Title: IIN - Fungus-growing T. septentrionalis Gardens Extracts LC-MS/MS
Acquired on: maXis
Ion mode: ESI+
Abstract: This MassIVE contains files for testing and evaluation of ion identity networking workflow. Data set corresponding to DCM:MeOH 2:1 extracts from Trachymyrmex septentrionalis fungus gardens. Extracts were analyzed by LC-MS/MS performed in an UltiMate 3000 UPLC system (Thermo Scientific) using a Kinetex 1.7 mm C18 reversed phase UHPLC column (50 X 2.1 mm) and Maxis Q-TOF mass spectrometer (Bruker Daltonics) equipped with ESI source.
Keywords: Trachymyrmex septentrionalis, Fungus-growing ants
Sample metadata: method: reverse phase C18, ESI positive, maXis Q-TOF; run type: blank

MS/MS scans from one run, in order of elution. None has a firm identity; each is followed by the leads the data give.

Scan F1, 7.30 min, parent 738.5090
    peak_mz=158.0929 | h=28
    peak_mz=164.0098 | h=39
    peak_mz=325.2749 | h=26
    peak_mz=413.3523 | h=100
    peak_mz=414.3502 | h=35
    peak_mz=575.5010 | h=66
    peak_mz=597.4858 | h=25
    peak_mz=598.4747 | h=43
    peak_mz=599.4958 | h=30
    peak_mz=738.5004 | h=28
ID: Candidate ion formulas, none certain: C41H73NO8P+ (score 0.18, explains 88%). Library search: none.

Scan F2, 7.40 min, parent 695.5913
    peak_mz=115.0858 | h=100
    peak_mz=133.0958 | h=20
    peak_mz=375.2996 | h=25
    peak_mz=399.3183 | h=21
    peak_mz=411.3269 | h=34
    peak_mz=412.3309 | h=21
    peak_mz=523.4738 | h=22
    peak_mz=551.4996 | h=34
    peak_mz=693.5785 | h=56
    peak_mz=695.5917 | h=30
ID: Fragments with one fitting formula: 133.0958 C5H13N2O2+, 115.0858 C5H11N2O+. No confident formula. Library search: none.

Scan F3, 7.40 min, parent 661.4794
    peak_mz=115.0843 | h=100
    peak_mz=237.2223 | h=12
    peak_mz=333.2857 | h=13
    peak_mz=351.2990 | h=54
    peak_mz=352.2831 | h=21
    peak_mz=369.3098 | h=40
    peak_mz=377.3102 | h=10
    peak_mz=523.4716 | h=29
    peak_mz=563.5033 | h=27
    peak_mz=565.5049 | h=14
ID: Mass differences fit H3PO4 to 563.5033. No confident formula. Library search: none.

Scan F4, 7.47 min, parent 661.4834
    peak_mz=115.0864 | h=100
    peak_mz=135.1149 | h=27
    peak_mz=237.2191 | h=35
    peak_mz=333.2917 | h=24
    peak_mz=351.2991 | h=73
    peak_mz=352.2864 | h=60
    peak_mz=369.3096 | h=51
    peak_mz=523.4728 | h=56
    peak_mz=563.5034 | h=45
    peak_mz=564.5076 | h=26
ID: Mass differences fit H3PO4 to 563.5034. Fragments with one fitting formula: 115.0864 C5H11N2O+. No confident formula. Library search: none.

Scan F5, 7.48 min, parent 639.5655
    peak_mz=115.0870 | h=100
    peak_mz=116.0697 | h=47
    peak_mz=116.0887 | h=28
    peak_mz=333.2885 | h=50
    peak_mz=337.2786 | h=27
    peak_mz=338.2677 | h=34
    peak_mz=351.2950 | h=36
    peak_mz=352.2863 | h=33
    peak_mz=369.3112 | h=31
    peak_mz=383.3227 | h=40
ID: Ion C38H75N2O5+, likely [M+H]+ of C38H74N2O5; structure open. Likely class: Carboxylic acids and derivatives. Confidence 0.74.
Annotated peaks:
369.3112 C21H41N2O3+
352.2863 C21H38NO3+
338.2677 C20H36NO3+
333.2885 C21H37N2O+
116.0697 C5H10NO2+
115.0870 C5H11N2O+
Structure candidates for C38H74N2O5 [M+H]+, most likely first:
CCCCCCCCCCCCCCCCC(=O)OC(CCCCCCCC)CCCCCCC(=O)NC(CCCN)C(=O)O 0.13
CCCCCCCCCCCCCCCCCC(=O)OC(CCCCCCC)CCCCCCC(=O)NC(CCCN)C(=O)O 0.13
CCCCCCCCCCCCCCCC(=O)OC(CCCCCCCCCCCCCC)CC(=O)NC(CCCN)C(=O)O 0.12
other 0.62

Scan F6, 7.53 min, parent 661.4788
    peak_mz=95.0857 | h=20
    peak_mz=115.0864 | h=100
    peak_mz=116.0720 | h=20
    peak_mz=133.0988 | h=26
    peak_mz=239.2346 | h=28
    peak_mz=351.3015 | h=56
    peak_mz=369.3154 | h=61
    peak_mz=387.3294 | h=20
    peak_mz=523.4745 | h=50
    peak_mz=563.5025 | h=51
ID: Mass differences fit H3PO4 to 563.5025. Fragments with one fitting formula: 115.0864 C5H11N2O+, 95.0857 C7H11+. No confident formula. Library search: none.

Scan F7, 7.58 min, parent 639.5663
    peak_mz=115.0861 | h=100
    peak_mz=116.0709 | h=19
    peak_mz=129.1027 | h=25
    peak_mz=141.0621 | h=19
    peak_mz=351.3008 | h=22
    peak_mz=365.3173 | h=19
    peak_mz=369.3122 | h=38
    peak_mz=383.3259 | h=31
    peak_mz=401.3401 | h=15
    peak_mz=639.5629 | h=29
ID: Ion C38H75N2O5+, likely [M+H]+ of C38H74N2O5; structure open. Likely class: Carboxylic acids and derivatives. Confidence 0.80.
Annotated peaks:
639.5629 C38H75N2O5+ (precursor)
401.3401 C22H45N2O4+
383.3259 C22H43N2O3+
369.3122 C21H41N2O3+
365.3173 C22H41N2O2+
351.3008 C21H39N2O2+
129.1027 C6H13N2O+
116.0709 C5H10NO2+
115.0861 C5H11N2O+
Structure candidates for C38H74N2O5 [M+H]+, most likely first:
CCCCCCCCCCCCCCCCC(=O)OC(CCCCCCCC)CCCCCCC(=O)NC(CCCN)C(=O)O 0.20
CCCCCCCCCCCCCCCC(=O)OC(CCCCCCCCCCCCCC)CC(=O)NC(CCCN)C(=O)O 0.18
CCCCCCCCCCCCCCCCCC(=O)OC(CCCCCCC)CCCCCCC(=O)NC(CCCN)C(=O)O 0.08
other 0.54

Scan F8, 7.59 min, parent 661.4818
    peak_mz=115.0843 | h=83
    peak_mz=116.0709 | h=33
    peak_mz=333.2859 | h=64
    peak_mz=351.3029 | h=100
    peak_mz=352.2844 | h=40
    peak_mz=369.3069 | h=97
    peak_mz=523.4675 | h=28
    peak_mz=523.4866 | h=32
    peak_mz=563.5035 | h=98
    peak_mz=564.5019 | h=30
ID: Mass differences fit H3PO4 to 563.5035. Fragments with one fitting formula: 116.0709 C5H10NO2+. No confident formula. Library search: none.

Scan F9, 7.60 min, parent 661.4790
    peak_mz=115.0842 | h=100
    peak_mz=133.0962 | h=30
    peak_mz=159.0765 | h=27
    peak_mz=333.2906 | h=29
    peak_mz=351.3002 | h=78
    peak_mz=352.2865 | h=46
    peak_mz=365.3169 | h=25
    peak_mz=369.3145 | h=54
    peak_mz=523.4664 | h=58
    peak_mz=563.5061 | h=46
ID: Mass differences fit H3PO4 to 563.5061. Fragments with one fitting formula: 133.0962 C5H13N2O2+. No confident formula. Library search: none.

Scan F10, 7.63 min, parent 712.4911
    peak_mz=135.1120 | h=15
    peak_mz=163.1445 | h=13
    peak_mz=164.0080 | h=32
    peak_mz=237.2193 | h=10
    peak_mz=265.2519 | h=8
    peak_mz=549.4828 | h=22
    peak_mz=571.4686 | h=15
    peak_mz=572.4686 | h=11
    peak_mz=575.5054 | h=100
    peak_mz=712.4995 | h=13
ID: Ion C37H72NNaO8P+, likely [M+Na]+ of C37H72NO8P; structure open. Likely class: Glycerophospholipids. Confidence 0.88.
Annotated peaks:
571.4686 C35H64NaO4+
164.0080 C2H8NNaO4P+

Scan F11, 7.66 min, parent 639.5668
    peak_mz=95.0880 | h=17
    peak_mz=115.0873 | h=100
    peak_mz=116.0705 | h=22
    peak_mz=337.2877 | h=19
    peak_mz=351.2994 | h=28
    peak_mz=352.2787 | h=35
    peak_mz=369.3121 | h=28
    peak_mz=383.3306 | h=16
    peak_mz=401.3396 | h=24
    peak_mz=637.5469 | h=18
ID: Tentative composition C38H75N2O5+. Confidence 0.59.
Annotated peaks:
401.3396 C22H45N2O4+
369.3121 C21H41N2O3+
351.2994 C21H39N2O2+
337.2877 C25H37+
116.0705 C5H10NO2+
115.0873 C5H11N2O+
Structure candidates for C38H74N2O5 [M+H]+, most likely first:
CCCCCCCCCCCCCCCCC(=O)OC(CCCCCCCC)CCCCCCC(=O)NC(CCCN)C(=O)O 0.19
CCCCCCCCCCCCCCCCCC(=O)OC(CCCCCCC)CCCCCCC(=O)NC(CCCN)C(=O)O 0.12
CCCCCCCCCCCCCCCC(=O)OC(CCCCCCCCCCCCCC)CC(=O)NC(CCCN)C(=O)O 0.11
other 0.58

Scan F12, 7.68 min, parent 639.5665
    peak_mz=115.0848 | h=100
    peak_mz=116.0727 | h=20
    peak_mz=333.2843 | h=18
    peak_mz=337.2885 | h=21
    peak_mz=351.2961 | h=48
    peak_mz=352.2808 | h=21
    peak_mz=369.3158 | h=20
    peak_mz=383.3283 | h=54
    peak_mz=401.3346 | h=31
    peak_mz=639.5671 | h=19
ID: Tentative composition C38H75N2O5+.

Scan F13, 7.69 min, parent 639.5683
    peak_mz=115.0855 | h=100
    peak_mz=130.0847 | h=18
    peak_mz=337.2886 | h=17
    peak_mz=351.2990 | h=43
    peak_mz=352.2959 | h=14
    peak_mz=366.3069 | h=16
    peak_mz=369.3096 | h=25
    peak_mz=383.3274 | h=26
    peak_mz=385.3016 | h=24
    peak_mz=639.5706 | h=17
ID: Ion C38H75N2O5+, likely [M+H]+ of C38H74N2O5; structure open. Likely class: Carboxylic acids and derivatives. Confidence 0.74.
Annotated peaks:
639.5706 C38H75N2O5+ (precursor)
383.3274 C22H43N2O3+
369.3096 C21H41N2O3+
351.2990 C21H39N2O2+
337.2886 C25H37+
115.0855 C5H11N2O+
Structure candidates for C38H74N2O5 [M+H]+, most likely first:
CCCCCCCCCCCCCCCCC(=O)OC(CCCCCCCC)CCCCCCC(=O)NC(CCCN)C(=O)O 0.19
CCCCCCCCCCCCCCCC(=O)OC(CCCCCCCCCCCCCC)CC(=O)NC(CCCN)C(=O)O 0.10
CCCCCCCCCCCCCCC(=O)OC(CCCCCCCCC)CCCCCCCC(=O)NC(CCCN)C(=O)O 0.06
other 0.65

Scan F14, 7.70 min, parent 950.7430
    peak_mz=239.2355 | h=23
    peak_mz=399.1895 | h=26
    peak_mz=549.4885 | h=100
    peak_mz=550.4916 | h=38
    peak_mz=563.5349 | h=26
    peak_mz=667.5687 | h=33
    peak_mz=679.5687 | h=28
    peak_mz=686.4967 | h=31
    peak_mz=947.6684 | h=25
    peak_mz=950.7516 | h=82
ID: No confident formula. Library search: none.

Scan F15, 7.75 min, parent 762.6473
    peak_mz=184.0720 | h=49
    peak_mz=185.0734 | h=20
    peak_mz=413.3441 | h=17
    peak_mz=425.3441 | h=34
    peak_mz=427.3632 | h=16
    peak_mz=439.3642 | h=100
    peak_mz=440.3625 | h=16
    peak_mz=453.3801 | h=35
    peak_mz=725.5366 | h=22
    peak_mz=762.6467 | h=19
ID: Tentatively the lipid SM 37:1;O2 (C42H85N2O6P, [M+NH4]+). Confidence 0.57.
Annotated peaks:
762.6467 C42H89N3O6P+ (precursor)
453.3801 C23H54N2O4P+
440.3625 C21H51N3O4P+
439.3642 C22H52N2O4P+
413.3441 C28H45O2+
